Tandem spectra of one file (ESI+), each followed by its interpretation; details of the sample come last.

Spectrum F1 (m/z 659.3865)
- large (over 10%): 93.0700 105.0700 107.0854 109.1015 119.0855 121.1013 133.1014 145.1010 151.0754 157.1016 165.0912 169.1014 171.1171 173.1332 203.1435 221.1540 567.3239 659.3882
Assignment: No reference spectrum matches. Ranked ion formulas (unconfirmed): C41H56O5P+ (95% of fragment height); C31H55N4O11+ (95% of fragment height). Small ions: 171.1171 C13H15+, 169.1014 C13H13+, 165.0912 C10H13O2+, 157.1016 C12H13+, 151.0754 C9H11O2+, 145.1010 C11H13+, 133.1014 C10H13+, 121.1013 C9H13+, 119.0855 C9H11+, 109.1015 C8H13+, 107.0854 C8H11+, 105.0700 C8H9+, 93.0700 C7H9+. Observed at 10.6 min.

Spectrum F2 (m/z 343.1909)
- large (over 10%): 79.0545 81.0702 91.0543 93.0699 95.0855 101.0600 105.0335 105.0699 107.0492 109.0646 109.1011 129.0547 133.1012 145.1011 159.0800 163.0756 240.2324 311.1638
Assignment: Ion formula probably C21H27O4+. Confidence 0.87. Observed at 10.5 min.
Peak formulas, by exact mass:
- 79.0545 C6H7+
- 81.0702 C6H9+
- 91.0543 C7H7+
- 93.0699 C7H9+
- 95.0855 C7H11+
- 101.0600 C5H9O2+
- 105.0335 C7H5O+
- 105.0699 C8H9+
- 107.0492 C7H7O+
- 109.0646 C7H9O+
- 109.1011 C8H13+
- 129.0547 C6H9O3+
- 133.1012 C10H13+
- 145.1011 C11H13+
- 159.0800 C11H11O+
- 163.0756 C10H11O2+
- 311.1638 C20H23O3+ (CH4O lost)

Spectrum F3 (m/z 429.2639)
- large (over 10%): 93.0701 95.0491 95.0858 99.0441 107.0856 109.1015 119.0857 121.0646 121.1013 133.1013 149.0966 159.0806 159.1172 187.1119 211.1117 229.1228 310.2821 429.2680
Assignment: Ion formula probably C26H37O5+. Confidence 0.90. Observed at 10.3 min.
Peak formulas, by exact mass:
- 93.0701 C7H9+
- 95.0491 C6H7O+
- 95.0858 C7H11+
- 99.0441 C5H7O2+
- 107.0856 C8H11+
- 109.1015 C8H13+
- 119.0857 C9H11+
- 121.0646 C8H9O+
- 121.1013 C9H13+
- 133.1013 C10H13+
- 149.0966 C10H13O+
- 159.0806 C11H11O+
- 159.1172 C12H15+
- 187.1119 C13H15O+
- 211.1117 C15H15O+
- 229.1228 C15H17O2+
- 429.2680 C26H37O5+ (precursor)

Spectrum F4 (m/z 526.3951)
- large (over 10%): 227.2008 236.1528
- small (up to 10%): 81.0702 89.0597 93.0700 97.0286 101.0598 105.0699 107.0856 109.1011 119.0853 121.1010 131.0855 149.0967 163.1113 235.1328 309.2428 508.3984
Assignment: Ion formula probably C26H56NO9+. This spectrum alone may not be enough to confirm it. Confidence 0.66. Observed at 10.5 min.
Peak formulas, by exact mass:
- 81.0702 C6H9+
- 89.0597 C4H9O2+
- 93.0700 C7H9+
- 97.0286 C5H5O2+
- 101.0598 C5H9O2+
- 105.0699 C8H9+
- 107.0856 C8H11+
- 109.1011 C8H13+
- 119.0853 C9H11+
- 121.1010 C9H13+
- 131.0855 C10H11+
- 149.0967 C10H13O+
- 163.1113 C11H15O+
- 227.2008 C14H27O2+
- 235.1328 C14H19O3+
Ranked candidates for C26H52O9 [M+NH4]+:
- CCCCCCCCCCCC(=O)OCCOCCOCCOCCOCCOCCOCCO 41%
- other 59%

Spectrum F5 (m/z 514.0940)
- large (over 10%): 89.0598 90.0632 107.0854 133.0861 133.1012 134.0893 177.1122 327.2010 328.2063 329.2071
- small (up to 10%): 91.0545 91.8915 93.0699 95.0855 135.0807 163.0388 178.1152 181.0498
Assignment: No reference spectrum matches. Formula: undetermined. Small ions: 135.0807 C9H11O+, 133.1012 C10H13+, 133.0861 C6H13O3+, 107.0854 C8H11+, 95.0855 C7H11+, 93.0699 C7H9+, 91.0545 C7H7+, 89.0598 C4H9O2+. Observed at 10.7 min.

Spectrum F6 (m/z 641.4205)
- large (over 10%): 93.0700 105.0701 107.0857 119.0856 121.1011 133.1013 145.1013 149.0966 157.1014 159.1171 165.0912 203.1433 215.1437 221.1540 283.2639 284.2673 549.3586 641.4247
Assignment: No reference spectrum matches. Ranked ion formulas (unconfirmed): C42H57O5+ (95% of fragment height). If right, neutral C42H56O5, [M+H]+. Under C42H57O5+: fragments: 549.3586 C35H49O5+, 283.2639 C18H35O2+, 221.1540 C14H21O2+, 215.1437 C15H19O+, 203.1433 C14H19O+, 165.0912 C10H13O2+, 159.1171 C12H15+, 157.1014 C12H13+, 149.0966 C10H13O+, 145.1013 C11H13+, 133.1013 C10H13+, 121.1011 C9H13+, 119.0856 C9H11+, 107.0857 C8H11+, 105.0701 C8H9+, 93.0700 C7H9+. Observed at 10.1 min.

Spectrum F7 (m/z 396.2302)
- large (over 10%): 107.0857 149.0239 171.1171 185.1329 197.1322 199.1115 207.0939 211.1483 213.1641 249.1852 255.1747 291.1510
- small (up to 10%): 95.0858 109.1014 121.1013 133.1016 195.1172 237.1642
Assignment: Ion formula probably C21H35NO4P+. Another ion of the same compound would help confirm this. Confidence 0.89. Observed at 10.6 min.
Peak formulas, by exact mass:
- 95.0858 C7H11+
- 107.0857 C8H11+
- 109.1014 C8H13+
- 121.1013 C9H13+
- 133.1016 C10H13+
- 171.1171 C13H15+
- 185.1329 C14H17+
- 195.1172 C15H15+
- 197.1322 C15H17+
- 199.1115 C14H15O+
- 211.1483 C16H19+
- 213.1641 C16H21+
- 237.1642 C18H21+
- 255.1747 C18H23O+

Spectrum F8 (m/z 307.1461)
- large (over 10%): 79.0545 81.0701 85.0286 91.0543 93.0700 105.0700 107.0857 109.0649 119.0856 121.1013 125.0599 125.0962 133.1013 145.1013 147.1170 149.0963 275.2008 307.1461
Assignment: Ion formula probably C19H24KO+. Another ion of the same compound would help confirm this. Confidence 0.59. Observed at 10.7 min.
Peak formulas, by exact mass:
- 79.0545 C6H7+
- 81.0701 C6H9+
- 91.0543 C7H7+
- 93.0700 C7H9+
- 105.0700 C8H9+
- 107.0857 C8H11+
- 109.0649 C7H9O+
- 119.0856 C9H11+
- 121.1013 C9H13+
- 125.0962 C8H13O+
- 133.1013 C10H13+
- 145.1013 C11H13+
- 147.1170 C11H15+
- 149.0963 C10H13O+
- 307.1461 C19H24KO+ (precursor)

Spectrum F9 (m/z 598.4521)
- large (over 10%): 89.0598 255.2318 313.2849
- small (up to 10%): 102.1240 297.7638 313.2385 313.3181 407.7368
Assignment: Ion formula probably C30H64NO10+. Confidence 0.52. Observed at 10.9 min.
Peak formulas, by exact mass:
- 89.0598 C4H9O2+
- 255.2318 C16H31O2+
- 313.2385 C18H33O4+

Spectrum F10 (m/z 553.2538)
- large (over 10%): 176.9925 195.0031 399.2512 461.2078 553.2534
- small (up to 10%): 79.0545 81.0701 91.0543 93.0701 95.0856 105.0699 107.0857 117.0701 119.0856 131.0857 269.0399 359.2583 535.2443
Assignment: Probably LPG 20:5, C26H43O9P, as [M+Na]+. Confidence 0.83. Observed at 10.3 min.
Peak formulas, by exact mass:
- 79.0545 C6H7+
- 81.0701 C6H9+
- 91.0543 C7H7+
- 93.0701 C7H9+
- 95.0856 C7H11+
- 105.0699 C8H9+
- 107.0857 C8H11+
- 117.0701 C9H9+
- 119.0856 C9H11+
- 131.0857 C10H11+
- 176.9925 C3H7NaO5P+
- 195.0031 C3H9NaO6P+
- 269.0399 C6H15NaO8P+
- 359.2583 C23H35O3+
- 535.2443 C26H41NaO8P+ (H2O lost)
- 553.2534 C26H43NaO9P+ (precursor)

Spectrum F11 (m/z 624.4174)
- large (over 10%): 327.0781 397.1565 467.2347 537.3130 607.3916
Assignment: Likely formula C38H55O4P ([M+NH4]+, ion C38H59NO4P+). Confidence 0.78. Observed at 12.5 min.
Peak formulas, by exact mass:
- 327.0781 C18H16O4P+
- 397.1565 C23H26O4P+
- 467.2347 C28H36O4P+
- 537.3130 C33H46O4P+ (C5H13N lost)
- 607.3916 C38H56O4P+ (NH3 lost)
Ranked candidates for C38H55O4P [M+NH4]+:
- CCC(C)(C)c1ccc(OP(=O)(Oc2ccccc2)Oc2ccc(C(C)(C)CC)cc2C(C)(C)CC)c(C(C)(C)CC)c1 (in silico) 12%
- CCC(C)(C)c1ccc(OP(=O)(Oc2ccc(C(C)(C)CC)cc2)Oc2ccc(C(C)(C)CC)cc2C(C)(C)CC)cc1 (in silico) 3%
- other 85%

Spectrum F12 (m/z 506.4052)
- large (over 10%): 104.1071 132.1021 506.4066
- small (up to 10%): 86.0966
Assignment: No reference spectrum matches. Ranked ion formulas (unconfirmed): C27H56NO7+ (100% of fragment height). Small ions: 132.1021 C6H14NO2+, 104.1071 C5H14NO+. Observed at 9.9 min.

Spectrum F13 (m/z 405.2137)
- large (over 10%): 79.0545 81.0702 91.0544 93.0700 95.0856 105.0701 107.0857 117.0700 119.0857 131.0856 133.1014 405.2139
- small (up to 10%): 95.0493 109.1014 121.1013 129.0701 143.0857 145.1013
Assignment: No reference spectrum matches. Ranked ion formulas (unconfirmed): C20H29N4O5+ (100% of fragment height). Small ions: 145.1013 C11H13+, 143.0857 C11H11+, 133.1014 C10H13+, 131.0856 C10H11+, 129.0701 C10H9+, 121.1013 C9H13+, 119.0857 C9H11+, 117.0700 C9H9+, 109.1014 C8H13+, 107.0857 C8H11+, 105.0701 C8H9+, 95.0856 C7H11+, 95.0493 C6H7O+, 93.0700 C7H9+, 91.0544 C7H7+, 81.0702 C6H9+, 79.0545 C6H7+. Observed at 10.1 min.

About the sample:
Source given for the study: Ocean Environmental Samples
Mass spectrometer: Q Exactive
Method: Q Exactive
Dataset: 220420 EcoHABMBARI0421 EnvMetabOrbi
Keywords: Ocean
